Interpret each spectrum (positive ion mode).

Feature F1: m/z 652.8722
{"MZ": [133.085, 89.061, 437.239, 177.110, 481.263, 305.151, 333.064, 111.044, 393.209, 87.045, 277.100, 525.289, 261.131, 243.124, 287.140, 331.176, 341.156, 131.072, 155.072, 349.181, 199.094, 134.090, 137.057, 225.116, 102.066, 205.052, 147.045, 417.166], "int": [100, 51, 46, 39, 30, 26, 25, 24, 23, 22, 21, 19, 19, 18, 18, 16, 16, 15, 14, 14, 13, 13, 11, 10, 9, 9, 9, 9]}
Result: Small ions: 111.044 C6H7O2+, 102.066 C3H8N3O+, 87.045 C4H7O2+. Retention 238 s.

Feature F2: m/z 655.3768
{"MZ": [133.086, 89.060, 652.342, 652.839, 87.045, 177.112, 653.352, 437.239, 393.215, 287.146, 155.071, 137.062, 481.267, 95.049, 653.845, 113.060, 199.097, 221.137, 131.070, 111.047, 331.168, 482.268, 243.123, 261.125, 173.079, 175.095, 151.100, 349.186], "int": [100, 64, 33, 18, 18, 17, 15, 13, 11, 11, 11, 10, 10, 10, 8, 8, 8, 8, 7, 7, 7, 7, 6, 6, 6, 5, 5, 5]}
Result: Small ions: 155.071 C8H11O3+, 113.060 C6H9O2+, 95.049 C6H7O+, 89.060 C4H9O2+, 87.045 C4H7O2+. Often a marker: 89.060 (polyethylene glycol unit); isomers are possible. Retention 239 s.

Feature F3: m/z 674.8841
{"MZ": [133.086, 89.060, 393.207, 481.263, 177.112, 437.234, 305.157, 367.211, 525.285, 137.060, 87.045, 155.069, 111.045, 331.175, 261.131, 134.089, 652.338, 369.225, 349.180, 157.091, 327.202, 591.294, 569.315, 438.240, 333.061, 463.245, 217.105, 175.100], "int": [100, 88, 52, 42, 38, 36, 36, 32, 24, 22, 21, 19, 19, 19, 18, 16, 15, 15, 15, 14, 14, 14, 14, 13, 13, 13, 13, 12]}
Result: Small ions: 111.045 C6H7O2+, 89.060 C4H9O2+. Often a marker: 89.060 (polyethylene glycol unit); isomers are possible. Retention 239 s.

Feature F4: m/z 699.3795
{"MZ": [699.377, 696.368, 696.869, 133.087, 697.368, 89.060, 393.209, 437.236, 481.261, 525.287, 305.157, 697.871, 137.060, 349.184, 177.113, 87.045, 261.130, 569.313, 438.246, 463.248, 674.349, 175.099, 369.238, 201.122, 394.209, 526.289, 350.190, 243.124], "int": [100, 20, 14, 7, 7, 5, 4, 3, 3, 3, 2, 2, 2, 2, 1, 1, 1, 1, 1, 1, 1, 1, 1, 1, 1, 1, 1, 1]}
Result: Small ions: 133.087 C6H13O3+, 89.060 C4H9O2+. Often a marker: 133.087 (polyethylene glycol unit), 89.060 (polyethylene glycol unit); isomers are possible. Retention 240 s.

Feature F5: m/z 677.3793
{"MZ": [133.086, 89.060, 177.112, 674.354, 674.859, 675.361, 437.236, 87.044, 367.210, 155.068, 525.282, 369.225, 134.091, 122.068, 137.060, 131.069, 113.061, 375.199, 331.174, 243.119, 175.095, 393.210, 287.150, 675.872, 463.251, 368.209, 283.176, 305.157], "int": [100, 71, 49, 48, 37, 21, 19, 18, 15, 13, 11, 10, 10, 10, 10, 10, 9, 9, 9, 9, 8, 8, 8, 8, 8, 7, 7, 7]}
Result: Small ions: 113.061 C6H9O2+, 89.060 C4H9O2+, 87.044 C4H7O2+. Often a marker: 89.060 (polyethylene glycol unit); isomers are possible. Retention 240 s.

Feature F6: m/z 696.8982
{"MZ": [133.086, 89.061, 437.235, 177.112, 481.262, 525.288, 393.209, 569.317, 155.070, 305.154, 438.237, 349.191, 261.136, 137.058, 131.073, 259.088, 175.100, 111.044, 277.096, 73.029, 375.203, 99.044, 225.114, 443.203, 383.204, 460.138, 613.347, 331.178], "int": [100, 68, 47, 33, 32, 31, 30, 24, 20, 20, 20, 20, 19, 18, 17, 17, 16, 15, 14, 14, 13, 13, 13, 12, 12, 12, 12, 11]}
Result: Small ions: 99.044 C5H7O2+, 73.029 C3H5O2+. Retention 241 s.

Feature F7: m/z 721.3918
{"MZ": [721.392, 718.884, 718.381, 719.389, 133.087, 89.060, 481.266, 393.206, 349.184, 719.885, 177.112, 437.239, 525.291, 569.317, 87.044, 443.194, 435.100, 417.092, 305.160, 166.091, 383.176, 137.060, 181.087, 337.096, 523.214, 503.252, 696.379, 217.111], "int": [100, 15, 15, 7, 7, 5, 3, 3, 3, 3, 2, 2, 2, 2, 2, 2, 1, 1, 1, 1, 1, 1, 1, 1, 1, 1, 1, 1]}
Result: Small ions: 133.087 C6H13O3+, 89.060 C4H9O2+, 87.044 C4H7O2+. Often a marker: 133.087 (polyethylene glycol unit), 89.060 (polyethylene glycol unit); isomers are possible. Retention 242 s.

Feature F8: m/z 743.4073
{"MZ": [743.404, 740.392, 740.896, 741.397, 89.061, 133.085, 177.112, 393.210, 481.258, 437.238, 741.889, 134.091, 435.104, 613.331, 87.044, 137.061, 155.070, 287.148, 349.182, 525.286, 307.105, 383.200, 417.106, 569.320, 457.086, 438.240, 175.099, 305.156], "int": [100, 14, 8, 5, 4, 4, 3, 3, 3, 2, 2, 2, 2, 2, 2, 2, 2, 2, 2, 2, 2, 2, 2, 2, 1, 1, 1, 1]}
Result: Small ions: 87.044 C4H7O2+. Retention 244 s.

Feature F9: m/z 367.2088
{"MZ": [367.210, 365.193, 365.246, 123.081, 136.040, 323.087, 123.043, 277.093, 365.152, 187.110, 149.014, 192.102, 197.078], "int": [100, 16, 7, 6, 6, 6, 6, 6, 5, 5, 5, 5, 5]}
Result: Tentative composition C18H32NaO6+. A better scan would help confirm this. Retention 244 s.

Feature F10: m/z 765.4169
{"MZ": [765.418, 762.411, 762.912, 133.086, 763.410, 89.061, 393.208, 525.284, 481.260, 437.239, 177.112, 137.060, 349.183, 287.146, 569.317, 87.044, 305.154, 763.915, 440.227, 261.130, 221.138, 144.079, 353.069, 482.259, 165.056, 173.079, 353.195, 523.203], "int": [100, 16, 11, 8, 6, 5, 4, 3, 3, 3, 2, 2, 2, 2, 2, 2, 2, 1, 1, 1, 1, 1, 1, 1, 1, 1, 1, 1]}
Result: Small ions: 133.086 C6H13O3+, 87.044 C4H7O2+. Often a marker: 133.086 (polyethylene glycol unit); isomers are possible. Retention 246 s.

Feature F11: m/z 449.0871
{"MZ": [403.081, 404.088, 385.073, 156.077, 267.101, 133.066, 121.067, 136.062, 147.045, 181.191, 110.071, 225.089, 285.120, 123.044, 161.066, 305.079, 255.101, 152.071, 447.154, 296.013, 447.242, 197.070, 232.134, 281.084, 357.077, 84.082, 361.104, 407.267], "int": [100, 20, 18, 10, 8, 7, 7, 7, 7, 7, 6, 6, 6, 6, 5, 5, 5, 5, 5, 5, 5, 5, 5, 5, 5, 5, 5, 5], "ion": ["C23H15O7+", "", "C23H13O6+", "", "", "C9H9O+", "", "", "C9H7O2+", "", "", "", "", "", "", "", "", "", "", "", "", "", "", "", "C22H13O5+", "", "", ""]}
Result: C24H17O9+; most likely C24H16O9 as [M+H]+. No structure assigned. A better scan would help confirm this. Confidence 0.91. Retention 246 s.
Structure candidates for C24H16O9 [M+H]+, most likely first: 4% CC(C(=O)O)c1c(O)cc2c(c1C(=O)O)C1(OC(=O)c3ccccc31)c1ccc(O)cc1O2 | 3% 11-O-Demethyl-6-deoxypradinone I, Cc1cc2c(c(O)c1C(=O)O)-c1c(cc3c(c1O)C(=O)c1cc(O)cc(O)c1C3=O)CC2O | 3% CC(C(=O)O)c1ccc2c(c1C(=O)O)C(=O)OC21c2ccc(O)cc2Oc2cc(O)ccc21 | 90% none of these

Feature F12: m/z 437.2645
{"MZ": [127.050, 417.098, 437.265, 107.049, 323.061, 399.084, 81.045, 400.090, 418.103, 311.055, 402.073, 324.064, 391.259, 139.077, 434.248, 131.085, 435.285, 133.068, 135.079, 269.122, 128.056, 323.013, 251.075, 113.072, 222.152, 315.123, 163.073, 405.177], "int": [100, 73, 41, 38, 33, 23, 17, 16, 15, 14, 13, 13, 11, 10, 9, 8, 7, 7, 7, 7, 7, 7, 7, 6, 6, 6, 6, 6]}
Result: Tentative composition C23H37N2O6+. A better scan would help confirm this. Retention 249 s.

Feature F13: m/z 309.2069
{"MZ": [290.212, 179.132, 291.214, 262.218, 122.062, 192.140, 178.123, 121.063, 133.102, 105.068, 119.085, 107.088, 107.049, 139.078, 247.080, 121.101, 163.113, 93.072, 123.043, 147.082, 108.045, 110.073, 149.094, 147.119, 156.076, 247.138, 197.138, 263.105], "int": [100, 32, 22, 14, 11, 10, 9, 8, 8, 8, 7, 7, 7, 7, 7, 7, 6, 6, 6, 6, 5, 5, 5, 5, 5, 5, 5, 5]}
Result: Tentative composition C18H29O4+. A better scan would help confirm this. Much of the strong signal is not assigned to this ion. Retention 255 s.

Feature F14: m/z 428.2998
{"MZ": [144.103, 126.092, 356.245, 242.175, 118.088, 145.100, 357.247, 223.098, 98.096, 95.086, 195.136, 428.302, 338.228, 123.081, 367.179, 107.086, 101.063, 113.074, 251.128, 225.080, 140.069, 91.055, 112.076, 123.043, 147.045, 391.261, 230.179, 302.202], "int": [100, 52, 28, 18, 10, 10, 8, 8, 7, 7, 7, 7, 7, 7, 6, 6, 6, 6, 6, 6, 5, 5, 5, 5, 5, 5, 5, 5], "ion": ["C7H14NO2+", "C7H12NO+", "C19H34NO5+", "C13H24NO3+", "", "", "", "C12H15O4+", "C6H12N+", "C7H11+", "", "C23H42NO6+ precursor", "", "C8H11O+", "", "C8H11+", "", "", "", "", "", "C7H7+", "C6H10NO+", "", "C9H7O2+", "", "", ""]}
Result: Ion formula C23H42NO6+; adduct and structure open. A better scan would help confirm this. Confidence 0.96. Retention 258 s.

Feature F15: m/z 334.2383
{"MZ": [334.238, 272.201, 162.090, 190.122, 176.107, 290.211, 273.211, 144.080, 149.014, 123.087, 273.107, 101.060, 177.106, 211.056, 109.064, 204.141, 215.112], "int": [100, 17, 11, 9, 6, 4, 4, 4, 3, 3, 3, 3, 3, 3, 3, 3, 3], "ion": ["C20H32NO3+ precursor", "C18H26NO+", "", "C12H16NO+", "C11H14NO+", "C18H28NO2+", "C18H27NO+•", "C10H10N+", "", "", "", "C5H9O2+", "", "", "C7H9O+", "", ""]}
Result: C20H32NO3+; most likely C20H31NO3 as [M+H]+. No structure assigned. Confidence 0.81. Retention 258 s.

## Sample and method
Source: Rhinoceros unicornis
Mass spectrometer: maXis
Study design: Fecal extracts from rhinoceros were analysed by LC-MS/MS before and after fecal microbiota transplant (FMT).
Extract: methanol
Method: maXis C18 UHPLC positive
Material: feces
Data set: SD Zoo - Rhino FMT - Maxis
Repository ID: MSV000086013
